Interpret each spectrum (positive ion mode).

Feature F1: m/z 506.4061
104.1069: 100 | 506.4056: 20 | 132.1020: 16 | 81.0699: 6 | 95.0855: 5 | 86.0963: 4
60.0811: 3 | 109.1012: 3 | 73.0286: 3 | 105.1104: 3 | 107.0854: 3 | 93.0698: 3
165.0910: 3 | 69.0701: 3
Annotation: Tentative formulas, best first: C27H56NO7+ (score 0.32, explains 96%). Fragments with one fitting formula: 132.1020 C6H14NO2+, 104.1069 C5H14NO+, 95.0855 C7H11+, 81.0699 C6H9+. Commonly read as 104.1069 (choline), though other structures fit. Retention time: 315 s.

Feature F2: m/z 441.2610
441.2608: 100 <C25H38NaO5+ (precursor)> | 165.0910: 55 <C10H13O2+> | 325.1772: 46 <C19H26NaO3+> | 109.1015: 16 <C8H13+> | 95.0854: 13 <C7H11+> | 81.0700: 12 <C6H9+>
107.0855: 9 <C8H11+> | 90.9766: 9 | 119.0857: 9 <C9H11+> | 89.0598: 9 | 133.1015: 8 <C10H13+> | 133.0861: 7
326.1806: 7 | 149.1326: 7 <C11H17+>
Annotation: Tentative composition C25H38NaO5+. (p = 0.58). Retention time: 342 s.

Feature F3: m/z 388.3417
355.2839: 100 | 95.0855: 65 <C7H11+> | 81.0700: 61 <C6H9+> | 109.1012: 42 <C8H13+> | 71.0857: 38 <C5H11+> | 245.2265: 38
83.0855: 37 <C6H11+> | 223.0633: 36 | 225.0431: 35 | 69.0701: 33 <C5H9+> | 67.0545: 30 <C5H7+> | 120.0034: 28
263.2361: 28 | 121.1014: 27 <C9H13+>
Annotation: Tentative composition C22H46NO4+. This ion alone may not settle the call. (p = 0.64). Retention time: 349 s.

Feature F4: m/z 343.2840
76.0394: 100 | 95.0854: 63 <C7H11+> | 81.0699: 61 <C6H9+> | 279.2316: 39 <C18H31O2+> | 109.1012: 32 <C8H13+> | 67.0545: 26 <C5H7+>
85.1012: 25 <C6H13+> | 326.2686: 25 | 121.1012: 24 <C9H13+> | 71.0857: 22 <C5H11+> | 113.0961: 21 <C7H13O+> | 99.0804: 20 <C6H11O+>
147.1169: 18 <C11H15+> | 83.0856: 18 <C6H11+>
Annotation: Ion formula C20H39O4+; adduct and structure open. Likely class: Fatty Acyls. (p = 1.00). Retention time: 349 s.

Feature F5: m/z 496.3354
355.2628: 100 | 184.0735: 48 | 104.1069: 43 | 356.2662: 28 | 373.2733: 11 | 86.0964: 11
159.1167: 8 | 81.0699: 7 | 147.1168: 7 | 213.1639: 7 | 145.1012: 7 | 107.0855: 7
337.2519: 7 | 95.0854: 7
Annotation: Fragments with one fitting formula: 159.1167 C12H15+, 147.1168 C11H15+, 145.1012 C11H13+, 107.0855 C8H11+, 104.1069 C5H14NO+, 95.0854 C7H11+, 86.0964 C5H12N+, 81.0699 C6H9+. Commonly read as 104.1069 (choline), though other structures fit. Retention time: 322 s.

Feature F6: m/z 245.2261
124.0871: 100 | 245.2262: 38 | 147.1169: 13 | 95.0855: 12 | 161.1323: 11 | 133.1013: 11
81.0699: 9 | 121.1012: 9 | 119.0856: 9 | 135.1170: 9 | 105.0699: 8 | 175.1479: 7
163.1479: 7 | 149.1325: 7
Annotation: Ion formula C18H29+; adduct and structure open. Much of the strong signal is not assigned to this ion. Retention time: 336 s.

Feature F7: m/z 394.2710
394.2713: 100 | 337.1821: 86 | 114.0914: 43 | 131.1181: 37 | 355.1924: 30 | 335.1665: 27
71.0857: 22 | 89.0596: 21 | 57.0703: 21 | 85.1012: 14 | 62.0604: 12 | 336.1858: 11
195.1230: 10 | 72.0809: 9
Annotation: Ion formula C24H37NNaO2+; adduct and structure open. This ion alone may not settle the call. Retention time: 354 s.

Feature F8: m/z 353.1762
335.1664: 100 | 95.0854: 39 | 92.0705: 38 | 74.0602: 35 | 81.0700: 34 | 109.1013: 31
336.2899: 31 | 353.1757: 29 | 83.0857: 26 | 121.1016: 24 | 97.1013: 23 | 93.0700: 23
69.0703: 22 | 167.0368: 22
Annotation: Precursor loses H2O to 335.1664. Fragments with one fitting formula: 121.1016 C9H13+, 109.1013 C8H13+, 97.1013 C7H13+, 95.0854 C7H11+, 93.0700 C7H9+, 92.0705 C3H10NO2+, 83.0857 C6H11+, 81.0700 C6H9+, 74.0602 C3H8NO+, 69.0703 C5H9+. Retention time: 339 s.

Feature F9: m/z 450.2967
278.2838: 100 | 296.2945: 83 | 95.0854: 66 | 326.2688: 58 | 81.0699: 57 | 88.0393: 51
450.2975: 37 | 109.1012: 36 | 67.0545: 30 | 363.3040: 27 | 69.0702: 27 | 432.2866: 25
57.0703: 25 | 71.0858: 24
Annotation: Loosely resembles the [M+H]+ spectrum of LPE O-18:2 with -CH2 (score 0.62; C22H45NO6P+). Tentative formulas, best first: C22H45NO6P+ (score 0.62, explains 88%); C24H40N3O5+ (score 0.14, explains 88%). The first would be C22H44NO6P as [M+H]+. Under C22H45NO6P+: main product ions: 432.2866 C22H43NO5P+, 326.2688 C19H36NO3+, 296.2945 C19H38NO+, 278.2838 C19H36N+, 109.1012 C8H13+, 95.0854 C7H11+, 88.0393 C3H6NO2+, 81.0699 C6H9+, 71.0858 C5H11+, 69.0702 C5H9+, 67.0545 C5H7+, 57.0703 C4H9+. Precursor loses H2O to 432.2866. Retention time: 318 s.

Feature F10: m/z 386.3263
126.0221: 100 | 353.2682: 54 | 81.0700: 35 <C6H9+> | 105.0699: 35 <C8H9+> | 95.0854: 33 <C7H11+> | 109.1012: 27 <C8H13+>
279.2313: 24 | 67.0545: 20 <C5H7+> | 135.1169: 20 <C10H15+> | 121.1013: 19 <C9H13+> | 86.0965: 19 <C5H12N+> | 93.0698: 17 <C7H9+>
261.2213: 16 | 107.0855: 15 <C8H11+>
Annotation: Tentative composition C22H44NO4+. This ion alone may not settle the call. (p = 0.63). Retention time: 333 s.

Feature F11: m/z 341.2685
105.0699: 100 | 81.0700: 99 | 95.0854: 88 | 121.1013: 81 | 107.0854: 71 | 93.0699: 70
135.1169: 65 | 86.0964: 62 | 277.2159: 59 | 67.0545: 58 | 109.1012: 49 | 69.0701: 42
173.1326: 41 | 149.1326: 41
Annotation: Fragments with one fitting formula: 149.1326 C11H17+, 135.1169 C10H15+, 121.1013 C9H13+, 109.1012 C8H13+, 107.0854 C8H11+, 105.0699 C8H9+, 95.0854 C7H11+, 93.0699 C7H9+, 86.0964 C5H12N+, 81.0700 C6H9+, 69.0701 C5H9+, 67.0545 C5H7+. Commonly read as 86.0964 (leucine or isoleucine immonium), though other structures fit. Retention time: 332 s.

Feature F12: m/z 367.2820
367.2815: 100 <C20H40NaO4+ (precursor)> | 233.1534: 18 | 95.0854: 14 <C7H11+> | 81.0699: 13 <C6H9+> | 109.1010: 12 <C8H13+> | 135.1167: 12 <C10H15+>
133.1012: 9 <C10H13+> | 113.0821: 8 | 67.0545: 8 <C5H7+> | 145.1011: 8 <C11H13+> | 93.0699: 7 <C7H9+> | 69.0701: 7 <C5H9+>
311.2505: 6 | 350.1274: 6
Annotation: Likely formula C20H40O4 ([M+Na]+, ion C20H40NaO4+). Likely class: Fatty Acyls. This ion alone may not settle the call. (p = 0.92). Retention time: 328 s.

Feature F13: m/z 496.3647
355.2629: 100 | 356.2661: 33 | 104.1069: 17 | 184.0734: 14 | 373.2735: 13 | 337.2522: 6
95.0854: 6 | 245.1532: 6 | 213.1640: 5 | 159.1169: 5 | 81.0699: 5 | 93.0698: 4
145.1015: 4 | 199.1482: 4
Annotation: Tentative composition C28H50NO6+. Much of the strong signal is not assigned to this ion. Retention time: 324 s.

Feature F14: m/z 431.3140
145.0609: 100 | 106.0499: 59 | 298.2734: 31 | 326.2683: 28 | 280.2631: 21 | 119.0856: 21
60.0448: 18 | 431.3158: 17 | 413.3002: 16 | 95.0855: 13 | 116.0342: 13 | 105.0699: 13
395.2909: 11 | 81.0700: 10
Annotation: Tentative formulas, best first: C21H44N4O3P+ (score 0.35, explains 81%). Fragments with one fitting formula: 145.0609 C5H9N2O3+, 119.0856 C9H11+, 116.0342 C4H6NO3+, 106.0499 C3H8NO3+, 105.0699 C8H9+, 95.0855 C7H11+, 81.0700 C6H9+, 60.0448 C2H6NO+. Retention time: 319 s.

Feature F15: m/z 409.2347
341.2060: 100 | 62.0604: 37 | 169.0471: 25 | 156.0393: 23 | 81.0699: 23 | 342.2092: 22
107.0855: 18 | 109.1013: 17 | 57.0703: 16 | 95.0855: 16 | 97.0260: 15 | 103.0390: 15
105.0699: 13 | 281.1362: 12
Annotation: Ion formula C21H38KO5+; adduct and structure open. This ion alone may not settle the call. Retention time: 326 s.

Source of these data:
Organism: Homo sapiens
MS platform: Q Exactive
Preparation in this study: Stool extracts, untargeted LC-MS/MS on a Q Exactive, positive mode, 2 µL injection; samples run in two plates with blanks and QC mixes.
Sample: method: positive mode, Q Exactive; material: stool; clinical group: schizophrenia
Project: Schizophrenia and aging study
Keywords: Metabolomics, Stool, LC/MS
